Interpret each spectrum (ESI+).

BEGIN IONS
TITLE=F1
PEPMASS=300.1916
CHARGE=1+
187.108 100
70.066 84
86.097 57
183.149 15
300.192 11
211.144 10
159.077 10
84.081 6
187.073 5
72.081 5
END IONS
C14H26N3O4+; most likely C14H25N3O4 as [M+H]+. No structure assigned. Class: Carboxylic acids and derivatives. RT 0.6 min.
Ranked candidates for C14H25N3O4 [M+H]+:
  0.16 Ile-Pro-Ala, CCC(C)C(N)C(=O)N1CCCC1C(=O)NC(C)C(=O)O
  0.11 Leu-Pro-Ala, CC(C)CC(N)C(=O)N1CCCC1C(=O)NC(C)C(=O)O
  0.73 none of these
Peaks:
  m/z 70.066 C4H8N+
  m/z 72.081 C4H10N+
  m/z 84.081 C5H10N+
  m/z 86.097 C5H12N+
  m/z 159.077 C6H11N2O3+
  m/z 183.149 C10H19N2O+
  m/z 187.108 C8H15N2O3+
  m/z 211.144 C11H19N2O2+
  m/z 300.192 C14H26N3O4+ precursor

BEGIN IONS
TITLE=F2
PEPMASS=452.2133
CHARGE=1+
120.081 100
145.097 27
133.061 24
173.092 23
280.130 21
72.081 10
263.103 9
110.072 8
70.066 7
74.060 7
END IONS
Tentative composition C20H30N5O7+. Another ion of the same compound would help confirm this. RT 0.7 min.
Peaks:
  m/z 70.066 C4H8N+
  m/z 72.081 C4H10N+
  m/z 74.060 C3H8NO+
  m/z 110.072 C5H8N3+
  m/z 120.081 C8H10N+
  m/z 133.061 C4H9N2O3+
  m/z 145.097 C6H13N2O2+
  m/z 173.092 C7H13N2O3+
  m/z 263.103 C13H15N2O4+
  m/z 280.130 C13H18N3O4+

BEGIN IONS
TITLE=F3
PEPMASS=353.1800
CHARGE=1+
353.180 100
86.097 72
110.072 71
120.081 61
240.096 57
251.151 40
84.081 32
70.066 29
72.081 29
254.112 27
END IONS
Tentative composition C11H25N6O7+. May be an in-source fragment. RT 0.7 min.
Peaks:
  m/z 70.066 C4H8N+
  m/z 72.081 C4H10N+
  m/z 84.081 C5H10N+
  m/z 86.097 C5H12N+
  m/z 110.072 C5H8N3+
  m/z 120.081 C8H10N+
  m/z 353.180 C11H25N6O7+ precursor

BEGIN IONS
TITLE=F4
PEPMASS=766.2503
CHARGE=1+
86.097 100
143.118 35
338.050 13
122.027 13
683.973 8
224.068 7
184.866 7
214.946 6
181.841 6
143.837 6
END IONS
C27H44N9O13S2+; most likely C27H43N9O13S2 as [M+H]+. No structure assigned. This scan alone may not settle the call. RT 0.7 min.
Peaks:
  m/z 86.097 C5H12N+
  m/z 122.027 C3H8NO2S+
  m/z 143.118 C7H15N2O+

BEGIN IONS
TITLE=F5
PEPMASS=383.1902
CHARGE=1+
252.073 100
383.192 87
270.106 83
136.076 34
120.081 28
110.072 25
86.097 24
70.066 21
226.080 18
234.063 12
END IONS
Tentative composition C15H28N4NaO6+. RT 0.7 min.
Peaks:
  m/z 70.066 C4H8N+
  m/z 86.097 C5H12N+
  m/z 110.072 C5H8N3+
  m/z 120.081 C8H10N+
  m/z 136.076 C8H10NO+
  m/z 226.080 C7H13N3NaO4+
  m/z 270.106 C9H17N3NaO5+
  m/z 383.192 C15H28N4NaO6+ precursor

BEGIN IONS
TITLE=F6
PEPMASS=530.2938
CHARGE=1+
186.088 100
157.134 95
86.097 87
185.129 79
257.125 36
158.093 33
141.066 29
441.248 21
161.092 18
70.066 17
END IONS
C22H40N7O8+; most likely C22H39N7O8 as [M+H]+. No structure assigned. This scan alone may not settle the call. RT 0.7 min.
Peaks:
  m/z 70.066 C4H8N+
  m/z 86.097 C5H12N+
  m/z 141.066 C6H9N2O2+
  m/z 157.134 C8H17N2O+
  m/z 158.093 C6H12N3O2+
  m/z 161.092 C6H13N2O3+
  m/z 185.129 C9H17N2O2+
  m/z 186.088 C7H12N3O3+
  m/z 257.125 C10H17N4O4+

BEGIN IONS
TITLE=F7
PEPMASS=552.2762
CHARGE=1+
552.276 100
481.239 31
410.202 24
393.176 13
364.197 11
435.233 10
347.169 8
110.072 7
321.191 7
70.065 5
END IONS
C22H39N7NaO8+; most likely C22H39N7O8 as [M+Na]+. No structure assigned. Another ion of the same compound would help confirm this. RT 0.7 min.
Peaks:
  m/z 70.065 C4H8N+
  m/z 110.072 C5H8N3+
  m/z 435.233 C18H32N6NaO5+
  m/z 481.239 C19H34N6NaO7+
  m/z 552.276 C22H39N7NaO8+ precursor

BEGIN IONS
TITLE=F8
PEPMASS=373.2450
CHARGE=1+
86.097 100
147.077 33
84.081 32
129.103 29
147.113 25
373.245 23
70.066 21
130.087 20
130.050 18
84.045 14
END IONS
[M+H]+ of C17H32N4O5; a weak lead is Ile-Ile-Gln, CCC(C)C(N)C(=O)NC(C(=O)NC(CCC(N)=O)C(=O)O)C(C)CC or something close to it. RT 0.7 min.
Ranked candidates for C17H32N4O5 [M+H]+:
  0.16 Ile-Ile-Gln, CCC(C)C(N)C(=O)NC(C(=O)NC(CCC(N)=O)C(=O)O)C(C)CC
  0.05 Ile-Leu-Gln, CCC(C)C(N)C(=O)NC(CC(C)C)C(=O)NC(CCC(N)=O)C(=O)O
  0.04 Leu-Ile-Gln, CCC(C)C(NC(=O)C(N)CC(C)C)C(=O)NC(CCC(N)=O)C(=O)O
  0.04 Leu-Leu-Gln, CC(C)CC(N)C(=O)NC(CC(C)C)C(=O)NC(CCC(N)=O)C(=O)O
  0.71 none of these
Peaks:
  m/z 70.066 C4H8N+
  m/z 84.045 C4H6NO+
  m/z 84.081 C5H10N+
  m/z 86.097 C5H12N+
  m/z 130.050 C5H8NO3+
  m/z 130.087 C6H12NO2+
  m/z 147.077 C5H11N2O3+
  m/z 147.113 C6H15N2O2+
  m/z 373.245 C17H33N4O5+ precursor

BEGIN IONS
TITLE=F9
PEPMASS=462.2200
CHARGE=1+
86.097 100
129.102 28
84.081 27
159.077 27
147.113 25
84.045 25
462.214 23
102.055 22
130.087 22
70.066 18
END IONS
Tentative composition C18H32N5O9+. This scan alone may not settle the call. RT 0.7 min.
Peaks:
  m/z 70.066 C4H8N+
  m/z 84.045 C4H6NO+
  m/z 84.081 C5H10N+
  m/z 86.097 C5H12N+
  m/z 102.055 C4H8NO2+
  m/z 130.087 C6H12NO2+
  m/z 147.113 C6H15N2O2+
  m/z 159.077 C6H11N2O3+

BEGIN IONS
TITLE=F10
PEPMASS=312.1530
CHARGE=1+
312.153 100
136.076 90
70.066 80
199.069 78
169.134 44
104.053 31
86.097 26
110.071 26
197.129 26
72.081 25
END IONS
Tentative composition C9H22N5O7+. May be an in-source fragment. RT 0.7 min.
Peaks:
  m/z 70.066 C4H8N+
  m/z 72.081 C4H10N+
  m/z 86.097 C5H12N+
  m/z 110.071 C5H8N3+
  m/z 312.153 C9H22N5O7+ precursor

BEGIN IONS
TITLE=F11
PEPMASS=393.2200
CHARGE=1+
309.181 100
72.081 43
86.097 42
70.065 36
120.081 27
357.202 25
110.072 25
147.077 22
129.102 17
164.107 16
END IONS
Low-mass fragments fit 164.107 C10H14NO+, 147.077 C5H11N2O3+, 120.081 C8H10N+, 110.072 C5H8N3+, 86.097 C5H12N+, 72.081 C4H10N+, 70.065 C4H8N+. Possible markers: 120.081 (phenylalanine immonium), 110.072 (histidine immonium), 86.097 (leucine or isoleucine immonium). No confident formula. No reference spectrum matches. RT 0.7 min.

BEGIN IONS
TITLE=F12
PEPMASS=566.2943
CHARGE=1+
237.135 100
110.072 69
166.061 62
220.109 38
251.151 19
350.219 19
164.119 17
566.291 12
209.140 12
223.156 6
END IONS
Tentative composition C25H40N7O8+. RT 0.8 min.
Peaks:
  m/z 110.072 C5H8N3+
  m/z 164.119 C9H14N3+
  m/z 166.061 C7H8N3O2+
  m/z 209.140 C10H17N4O+
  m/z 220.109 C11H14N3O2+
  m/z 223.156 C11H19N4O+
  m/z 237.135 C11H17N4O2+
  m/z 251.151 C12H19N4O2+
  m/z 566.291 C25H40N7O8+ precursor

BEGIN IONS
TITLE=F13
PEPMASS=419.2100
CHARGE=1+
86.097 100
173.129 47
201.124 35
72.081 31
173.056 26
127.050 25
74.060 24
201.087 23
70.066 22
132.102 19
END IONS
Low-mass fragments fit 173.129 C8H17N2O2+, 173.056 C6H9N2O4+, 132.102 C6H14NO2+, 127.050 C5H7N2O2+, 86.097 C5H12N+, 74.060 C3H8NO+, 72.081 C4H10N+, 70.066 C4H8N+. Possible markers: 86.097 (leucine or isoleucine immonium), 70.066 (proline immonium). No confident formula. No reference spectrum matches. RT 0.8 min.

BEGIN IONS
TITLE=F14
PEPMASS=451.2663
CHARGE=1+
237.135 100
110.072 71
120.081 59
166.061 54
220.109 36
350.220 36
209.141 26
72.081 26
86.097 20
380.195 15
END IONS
Tentative composition C21H35N6O5+. RT 0.8 min.
Peaks:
  m/z 72.081 C4H10N+
  m/z 86.097 C5H12N+
  m/z 110.072 C5H8N3+
  m/z 120.081 C8H10N+
  m/z 166.061 C7H8N3O2+
  m/z 209.141 C10H17N4O+
  m/z 220.109 C11H14N3O2+
  m/z 237.135 C11H17N4O2+
  m/z 350.220 C17H28N5O3+
  m/z 380.195 C17H26N5O5+

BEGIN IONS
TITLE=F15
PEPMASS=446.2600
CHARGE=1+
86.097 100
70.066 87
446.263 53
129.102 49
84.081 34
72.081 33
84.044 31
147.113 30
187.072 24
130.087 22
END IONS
C19H36N5O7+; most likely C19H35N5O7 as [M+H]+. No structure assigned. This scan alone may not settle the call. RT 0.8 min.
Peaks:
  m/z 70.066 C4H8N+
  m/z 72.081 C4H10N+
  m/z 84.044 C4H6NO+
  m/z 84.081 C5H10N+
  m/z 86.097 C5H12N+
  m/z 130.087 C6H12NO2+
  m/z 147.113 C6H15N2O2+
  m/z 187.072 C7H11N2O4+
  m/z 446.263 C19H36N5O7+ precursor

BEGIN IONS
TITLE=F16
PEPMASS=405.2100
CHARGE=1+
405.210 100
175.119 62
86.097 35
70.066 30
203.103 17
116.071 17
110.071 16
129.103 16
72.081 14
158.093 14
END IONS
C15H29N6O7+; most likely C15H28N6O7 as [M+H]+. No structure assigned. Class: Polypeptides. RT 0.8 min.
Ranked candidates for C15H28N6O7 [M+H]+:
  0.50 Thr-Glu-Arg, CC(O)C(N)C(=O)NC(CCC(=O)O)C(=O)NC(CCCN=C(N)N)C(=O)O
  0.50 none of these
Peaks:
  m/z 70.066 C4H8N+
  m/z 72.081 C4H10N+
  m/z 86.097 C5H12N+
  m/z 110.071 C5H8N3+
  m/z 116.071 C5H10NO2+
  m/z 158.093 C6H12N3O2+
  m/z 175.119 C6H15N4O2+
  m/z 203.103 C8H15N2O4+
  m/z 405.210 C15H29N6O7+ precursor

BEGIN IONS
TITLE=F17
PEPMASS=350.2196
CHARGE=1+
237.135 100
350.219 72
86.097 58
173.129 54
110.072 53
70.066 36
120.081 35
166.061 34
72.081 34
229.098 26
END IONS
Tentative composition C17H28N5O3+. RT 0.8 min.
Peaks:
  m/z 70.066 C4H8N+
  m/z 72.081 C4H10N+
  m/z 86.097 C5H12N+
  m/z 110.072 C5H8N3+
  m/z 120.081 C8H10N+
  m/z 166.061 C7H8N3O2+
  m/z 173.129 C8H17N2O2+
  m/z 237.135 C11H17N4O2+
  m/z 350.219 C17H28N5O3+ precursor

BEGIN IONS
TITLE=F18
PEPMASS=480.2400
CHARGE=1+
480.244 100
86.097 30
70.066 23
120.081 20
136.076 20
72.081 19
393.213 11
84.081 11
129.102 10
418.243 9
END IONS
Low-mass fragments fit 136.076 C8H10NO+, 120.081 C8H10N+, 86.097 C5H12N+, 84.081 C5H10N+, 72.081 C4H10N+, 70.066 C4H8N+. Possible markers: 136.076 (tyrosine immonium), 120.081 (phenylalanine immonium), 86.097 (leucine or isoleucine immonium). No confident formula. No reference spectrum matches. RT 0.8 min.

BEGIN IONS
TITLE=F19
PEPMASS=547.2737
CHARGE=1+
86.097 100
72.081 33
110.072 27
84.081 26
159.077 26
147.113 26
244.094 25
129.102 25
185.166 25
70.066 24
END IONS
Low-mass fragments fit 159.077 C6H11N2O3+, 147.113 C6H15N2O2+, 110.072 C5H8N3+, 86.097 C5H12N+, 84.081 C5H10N+, 72.081 C4H10N+, 70.066 C4H8N+. Possible markers: 110.072 (histidine immonium), 86.097 (leucine or isoleucine immonium), 84.081 (lysine or pipecolate immonium). No confident formula. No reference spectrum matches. RT 0.8 min.

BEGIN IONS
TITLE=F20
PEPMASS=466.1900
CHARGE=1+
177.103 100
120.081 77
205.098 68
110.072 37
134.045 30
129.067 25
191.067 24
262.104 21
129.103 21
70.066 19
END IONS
Low-mass fragments fit 120.081 C8H10N+, 110.072 C5H8N3+, 70.066 C4H8N+. Possible markers: 120.081 (phenylalanine immonium), 110.072 (histidine immonium), 70.066 (proline immonium). No confident formula. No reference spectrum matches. RT 0.8 min.

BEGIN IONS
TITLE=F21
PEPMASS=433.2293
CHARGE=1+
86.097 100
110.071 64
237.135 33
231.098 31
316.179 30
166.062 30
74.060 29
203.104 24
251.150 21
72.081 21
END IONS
Tentative composition C18H33N4O8+. RT 0.8 min.
Peaks:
  m/z 72.081 C4H10N+
  m/z 74.060 C3H8NO+
  m/z 86.097 C5H12N+
  m/z 110.071 C5H8N3+
  m/z 166.062 C7H8N3O2+
  m/z 203.104 C8H15N2O4+
  m/z 231.098 C9H15N2O5+
  m/z 237.135 C11H17N4O2+

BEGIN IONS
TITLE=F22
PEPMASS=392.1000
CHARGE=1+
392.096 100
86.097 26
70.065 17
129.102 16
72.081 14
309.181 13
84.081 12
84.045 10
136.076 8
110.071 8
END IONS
Low-mass fragments fit 136.076 C8H10NO+, 110.071 C5H8N3+, 86.097 C5H12N+, 84.081 C5H10N+, 84.045 C4H6NO+, 72.081 C4H10N+, 70.065 C4H8N+. Possible markers: 136.076 (tyrosine immonium), 110.071 (histidine immonium), 86.097 (leucine or isoleucine immonium). No confident formula. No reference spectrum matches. RT 0.8 min.

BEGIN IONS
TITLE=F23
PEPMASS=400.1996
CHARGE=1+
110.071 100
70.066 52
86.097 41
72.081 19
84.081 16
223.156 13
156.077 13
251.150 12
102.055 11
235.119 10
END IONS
[M+H]+ of C20H25N5O4; a weak lead is O=C(O)C(Cc1ccccc1)NC(=O)C(Cc1cnc[nH]1)NC(=O)C1CCCN1 or something close to it. This scan alone may not settle the call. RT 0.8 min.
Ranked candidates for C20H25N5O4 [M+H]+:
  0.62 O=C(O)C(Cc1ccccc1)NC(=O)C(Cc1cnc[nH]1)NC(=O)C1CCCN1
  0.38 none of these
Peaks:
  m/z 70.066 C4H8N+
  m/z 72.081 C4H10N+
  m/z 84.081 C5H10N+
  m/z 86.097 C5H12N+
  m/z 102.055 C4H8NO2+
  m/z 110.071 C5H8N3+
  m/z 156.077 C6H10N3O2+
  m/z 223.156 C11H19N4O+
  m/z 235.119 C11H15N4O2+
  m/z 251.150 C12H19N4O2+

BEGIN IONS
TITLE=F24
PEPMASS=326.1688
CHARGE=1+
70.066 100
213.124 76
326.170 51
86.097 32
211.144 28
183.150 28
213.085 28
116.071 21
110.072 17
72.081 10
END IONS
C13H25N3NaO5+; most likely C13H25N3O5 as [M+Na]+. No structure assigned. RT 0.8 min.
Peaks:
  m/z 70.066 C4H8N+
  m/z 72.081 C4H10N+
  m/z 86.097 C5H12N+
  m/z 110.072 C5H8N3+
  m/z 116.071 C5H10NO2+
  m/z 183.150 C10H19N2O+
  m/z 211.144 C11H19N2O2+
  m/z 213.085 C7H14N2NaO4+
  m/z 213.124 C10H17N2O3+
  m/z 326.170 C13H25N3NaO5+ precursor

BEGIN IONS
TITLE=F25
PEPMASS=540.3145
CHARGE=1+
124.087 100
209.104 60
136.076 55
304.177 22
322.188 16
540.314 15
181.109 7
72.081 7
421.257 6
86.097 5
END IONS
C24H42N7O7+; most likely C24H41N7O7 as [M+H]+. No structure assigned. This scan alone may not settle the call. RT 0.8 min.
Peaks:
  m/z 72.081 C4H10N+
  m/z 86.097 C5H12N+
  m/z 124.087 C6H10N3+
  m/z 136.076 C8H10NO+
  m/z 181.109 C8H13N4O+
  m/z 209.104 C9H13N4O2+
  m/z 421.257 C20H33N6O4+
  m/z 540.314 C24H42N7O7+ precursor

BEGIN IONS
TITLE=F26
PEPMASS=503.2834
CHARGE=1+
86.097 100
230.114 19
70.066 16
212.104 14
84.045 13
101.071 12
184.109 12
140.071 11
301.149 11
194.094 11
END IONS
C21H39N6O8+; most likely C21H38N6O8 as [M+H]+. No structure assigned. RT 0.8 min.
Ranked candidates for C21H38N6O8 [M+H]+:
  0.12 CC(C)CC(NC(=O)C(C)NC(=O)C(NC(=O)C(N)CCC(N)=O)C(C)O)C(=O)NC(C)C(=O)O (in silico)
  0.88 none of these
Peaks:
  m/z 70.066 C4H8N+
  m/z 84.045 C4H6NO+
  m/z 86.097 C5H12N+
  m/z 101.071 C4H9N2O+
  m/z 140.071 C7H10NO2+
  m/z 184.109 C8H14N3O2+
  m/z 194.094 C9H12N3O2+
  m/z 212.104 C9H14N3O3+
  m/z 230.114 C9H16N3O4+

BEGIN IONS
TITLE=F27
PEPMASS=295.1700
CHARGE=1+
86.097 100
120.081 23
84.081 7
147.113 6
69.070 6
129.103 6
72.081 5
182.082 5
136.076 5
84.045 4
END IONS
Low-mass fragments fit 147.113 C6H15N2O2+, 120.081 C8H10N+, 86.097 C5H12N+, 84.081 C5H10N+, 69.070 C5H9+. Possible markers: 120.081 (phenylalanine immonium), 86.097 (leucine or isoleucine immonium). No confident formula. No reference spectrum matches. RT 0.8 min.

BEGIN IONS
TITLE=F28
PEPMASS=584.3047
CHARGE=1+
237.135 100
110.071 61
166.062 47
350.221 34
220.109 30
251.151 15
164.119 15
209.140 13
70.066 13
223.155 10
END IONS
Tentative composition C25H42N7O9+. Another ion of the same compound would help confirm this. RT 0.9 min.
Peaks:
  m/z 70.066 C4H8N+
  m/z 110.071 C5H8N3+
  m/z 164.119 C9H14N3+
  m/z 166.062 C7H8N3O2+
  m/z 209.140 C10H17N4O+
  m/z 220.109 C11H14N3O2+
  m/z 237.135 C11H17N4O2+
  m/z 251.151 C12H19N4O2+

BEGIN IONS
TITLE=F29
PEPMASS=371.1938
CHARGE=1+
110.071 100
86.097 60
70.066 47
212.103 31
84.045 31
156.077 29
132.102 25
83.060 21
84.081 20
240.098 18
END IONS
Tentative composition C16H27N4O6+. RT 0.9 min.
Ranked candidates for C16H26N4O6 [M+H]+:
  0.06 CCC(C)C(NC(=O)C(CCC(N)=O)NC(=O)C1CCC(=O)N1)C(=O)O (in silico)
  0.05 CC(C)CC(NC(=O)C(CCC(N)=O)NC(=O)C1CCC(=O)N1)C(=O)O (in silico)
  0.89 none of these
Peaks:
  m/z 70.066 C4H8N+
  m/z 83.060 C4H7N2+
  m/z 84.045 C4H6NO+
  m/z 84.081 C5H10N+
  m/z 86.097 C5H12N+
  m/z 110.071 C5H8N3+
  m/z 132.102 C6H14NO2+
  m/z 156.077 C6H10N3O2+
  m/z 212.103 C9H14N3O3+
  m/z 240.098 C10H14N3O4+

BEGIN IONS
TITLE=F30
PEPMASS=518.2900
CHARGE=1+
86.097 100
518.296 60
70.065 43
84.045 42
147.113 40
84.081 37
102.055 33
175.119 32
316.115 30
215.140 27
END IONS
Low-mass fragments fit 147.113 C6H15N2O2+, 102.055 C4H8NO2+, 86.097 C5H12N+, 84.081 C5H10N+, 84.045 C4H6NO+, 70.065 C4H8N+. Possible markers: 86.097 (leucine or isoleucine immonium), 84.081 (lysine or pipecolate immonium), 84.045 (glutamate or glutamine fragment). No confident formula. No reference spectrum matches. RT 0.9 min.

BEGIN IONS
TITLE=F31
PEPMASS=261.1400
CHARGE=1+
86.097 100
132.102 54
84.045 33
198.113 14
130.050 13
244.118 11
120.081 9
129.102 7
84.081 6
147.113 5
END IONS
Low-mass fragments fit 147.113 C6H15N2O2+, 132.102 C6H14NO2+, 86.097 C5H12N+, 84.081 C5H10N+, 84.045 C4H6NO+. Possible markers: 86.097 (leucine or isoleucine immonium), 84.045 (glutamate or glutamine fragment). No confident formula. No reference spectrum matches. RT 0.9 min.

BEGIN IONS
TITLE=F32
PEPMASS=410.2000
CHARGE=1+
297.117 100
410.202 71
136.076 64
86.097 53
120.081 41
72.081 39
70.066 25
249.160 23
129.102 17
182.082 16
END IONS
Tentative composition C16H29N5NaO6+. Another ion of the same compound would help confirm this. RT 0.9 min.
Peaks:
  m/z 70.066 C4H8N+
  m/z 72.081 C4H10N+
  m/z 86.097 C5H12N+
  m/z 120.081 C8H10N+
  m/z 136.076 C8H10NO+
  m/z 182.082 C9H12NO3+
  m/z 249.160 C14H21N2O2+
  m/z 297.117 C10H18N4NaO5+
  m/z 410.202 C16H29N5NaO6+ precursor

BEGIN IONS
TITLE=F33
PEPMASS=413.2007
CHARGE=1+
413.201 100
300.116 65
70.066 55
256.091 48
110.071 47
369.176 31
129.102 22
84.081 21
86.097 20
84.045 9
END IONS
C16H30N4NaO7+; most likely C16H30N4O7 as [M+Na]+. No structure assigned. RT 0.9 min.
Peaks:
  m/z 70.066 C4H8N+
  m/z 84.045 C4H6NO+
  m/z 84.081 C5H10N+
  m/z 86.097 C5H12N+
  m/z 110.071 C5H8N3+
  m/z 256.091 C8H15N3NaO5+
  m/z 300.116 C10H19N3NaO6+
  m/z 369.176 C14H26N4NaO6+
  m/z 413.201 C16H30N4NaO7+ precursor

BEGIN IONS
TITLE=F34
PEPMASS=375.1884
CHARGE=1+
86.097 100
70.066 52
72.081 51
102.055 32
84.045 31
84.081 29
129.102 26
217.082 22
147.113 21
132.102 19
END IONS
C15H27N4O7+; most likely C15H26N4O7 as [M+H]+. No structure assigned. This scan alone may not settle the call. RT 0.9 min.
Peaks:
  m/z 70.066 C4H8N+
  m/z 72.081 C4H10N+
  m/z 84.045 C4H6NO+
  m/z 84.081 C5H10N+
  m/z 86.097 C5H12N+
  m/z 102.055 C4H8NO2+
  m/z 132.102 C6H14NO2+
  m/z 147.113 C6H15N2O2+
  m/z 217.082 C8H13N2O5+

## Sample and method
Sample origin: Mus musculus
MS platform: Q Exactive
Extract: methanol-water (1:1)
Material: caecum
Method: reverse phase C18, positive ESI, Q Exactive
Dataset: ABX 3D Mouse Plates 1-16
